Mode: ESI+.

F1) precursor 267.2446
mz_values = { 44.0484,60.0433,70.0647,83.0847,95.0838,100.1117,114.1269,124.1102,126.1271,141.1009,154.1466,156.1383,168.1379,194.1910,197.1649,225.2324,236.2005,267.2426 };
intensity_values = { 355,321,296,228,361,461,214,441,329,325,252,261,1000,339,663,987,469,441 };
annotation = ["C2H6N+","C2H6NO+","C4H8N+ (C12H23NO lost)","C6H11+ (C10H20N2O lost)","","C6H14N+ (C10H17NO lost)","C7H16N+ (C9H15NO lost)","C8H14N+ (C8H17NO lost)","C8H16N+ (C8H15NO lost)","C7H13N2O+ (C9H18 lost)","","","C10H18NO+ (C6H13N lost)","","","","C15H26NO+ (CH5N lost)","C16H31N2O+ (precursor)"]
Annotation: C16H31N2O+; most likely C16H30N2O as [M+H]+. No structure assigned. (p = 0.81). Retention 189 s.

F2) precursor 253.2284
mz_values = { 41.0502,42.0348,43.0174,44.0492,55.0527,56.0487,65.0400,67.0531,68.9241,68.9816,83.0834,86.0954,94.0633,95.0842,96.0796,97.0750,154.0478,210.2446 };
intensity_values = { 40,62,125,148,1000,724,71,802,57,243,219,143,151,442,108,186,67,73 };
annotation = ["","","C2H3O+","C2H6N+","","C3H6N+ (C12H23NO lost)","","C5H7+ (C10H22N2O lost)","","","","C5H12N+ (C10H17NO lost)","","C7H11+ (C8H18N2O lost)","C6H10N+ (C9H19NO lost)","C5H9N2+ (C10H20O lost)","",""]
Annotation: C15H29N2O+; most likely C15H28N2O as [M+H]+. No structure assigned. This scan alone may not settle the call. (p = 0.74). Retention 188 s.

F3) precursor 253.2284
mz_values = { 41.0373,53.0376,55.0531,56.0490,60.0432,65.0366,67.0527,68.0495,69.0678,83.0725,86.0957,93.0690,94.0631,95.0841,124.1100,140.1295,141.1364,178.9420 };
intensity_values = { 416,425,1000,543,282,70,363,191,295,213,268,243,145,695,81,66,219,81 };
annotation = ["C3H5+","C4H5+","C4H7+ (C11H22N2O lost)","C3H6N+ (C12H23NO lost)","C2H6NO+ (C13H23N lost)","","C5H7+ (C10H22N2O lost)","C4H6N+ (C11H23NO lost)","","","C5H12N+ (C10H17NO lost)","C7H9+ (C8H20N2O lost)","","C7H11+ (C8H18N2O lost)","","","",""]
Annotation: C15H29N2O+; most likely C15H28N2O as [M+H]+. No structure assigned. This scan alone may not settle the call. (p = 0.74). Retention 186 s.

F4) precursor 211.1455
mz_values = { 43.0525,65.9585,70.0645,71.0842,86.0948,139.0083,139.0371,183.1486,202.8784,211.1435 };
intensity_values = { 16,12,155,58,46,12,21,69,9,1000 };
annotation = ["","","C4H8N+ (C7H11NO2 lost)","C5H11+ (C6H8N2O2 lost)","C5H12N+ (C6H7NO2 lost)","","","C10H19N2O+ (CO lost)","","C11H19N2O2+ (precursor)"]
Annotation: Tentatively Cyclo(proline-leucine), CC(C)CC1NC(=O)C2CCCN2C1=O or a related isomer (C11H18N2O2, [M+H]+). Class: Carboxylic acids and derivatives. (p = 0.56). Retention 188 s.
Candidates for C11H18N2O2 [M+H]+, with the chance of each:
  Cyclo(proline-leucine), CC(C)CC1NC(=O)C2CCCN2C1=O, p=0.56
  CC(C)C1C(=O)N2CCCC2C(=O)N1C, p=0.06
  CCCCC1NC(=O)C2CCCN2C1=O, p=0.05
  other, p=0.33

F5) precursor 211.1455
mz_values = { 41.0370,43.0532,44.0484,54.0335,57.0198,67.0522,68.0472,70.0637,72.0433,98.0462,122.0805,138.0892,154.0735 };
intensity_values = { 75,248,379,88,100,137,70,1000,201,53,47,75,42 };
annotation = ["","C3H7+ (C8H12N2O2 lost)","C2H6N+ (C9H13NO2 lost)","C3H4N+ (C8H15NO2 lost)","","","","C4H8N+ (C7H11NO2 lost)","C3H6NO+ (C8H13NO lost)","","","",""]
Annotation: Tentatively Cyclo(proline-leucine), CC(C)CC1NC(=O)C2CCCN2C1=O or a related isomer (C11H18N2O2, [M+H]+). (p = 0.63). Retention 187 s.
Candidates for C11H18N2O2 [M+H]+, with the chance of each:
  Cyclo(proline-leucine), CC(C)CC1NC(=O)C2CCCN2C1=O, p=0.63
  CC(C)C1C(=O)N2CCCC2C(=O)N1C, p=0.04
  other, p=0.33

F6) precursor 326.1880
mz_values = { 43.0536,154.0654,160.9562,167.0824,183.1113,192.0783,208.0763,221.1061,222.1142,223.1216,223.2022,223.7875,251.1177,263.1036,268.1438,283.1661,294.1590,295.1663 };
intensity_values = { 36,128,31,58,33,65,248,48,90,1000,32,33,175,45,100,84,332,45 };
annotation = ["","","","","","C14H10N+ (C5H14N2O2 lost)","","C15H13N2+ (C4H11NO2 lost)","","C15H15N2+ (C4H9NO2 lost)","","","C16H15N2O+ (C3H9NO lost)","","","","C18H20N3O+ (CH4O lost)",""]
Annotation: [M+H]+ of C19H23N3O2; best candidate, uncertain: Ergonovine, CC(CO)NC(=O)C1C=C2c3cccc4[nH]cc(c34)CC2N(C)C1. (p = 0.56). Retention 188 s.
Candidates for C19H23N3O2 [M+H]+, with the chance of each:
  Ergonovine, CC(CO)NC(=O)C1C=C2c3cccc4[nH]cc(c34)CC2N(C)C1, p=0.56
  other, p=0.44

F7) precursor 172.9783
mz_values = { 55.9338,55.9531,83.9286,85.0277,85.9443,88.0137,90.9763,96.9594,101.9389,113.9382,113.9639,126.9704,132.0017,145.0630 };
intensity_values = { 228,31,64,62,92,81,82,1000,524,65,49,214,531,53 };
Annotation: Likely inorganic or metal-containing ion. (p = 0.80). Retention 187 s.

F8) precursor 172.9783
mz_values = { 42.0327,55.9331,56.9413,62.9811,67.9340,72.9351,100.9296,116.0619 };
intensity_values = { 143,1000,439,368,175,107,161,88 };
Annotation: Likely inorganic or metal-containing ion. (p = 0.80). Retention 187 s.

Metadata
Organism or sample type: Aspergillus parvulus
Mass spectrometer: 6545 Q-TOF LC/MS
Strain: IBT 22039
Medium: potato dextrose agar
Setting: agar plate screening
Dataset: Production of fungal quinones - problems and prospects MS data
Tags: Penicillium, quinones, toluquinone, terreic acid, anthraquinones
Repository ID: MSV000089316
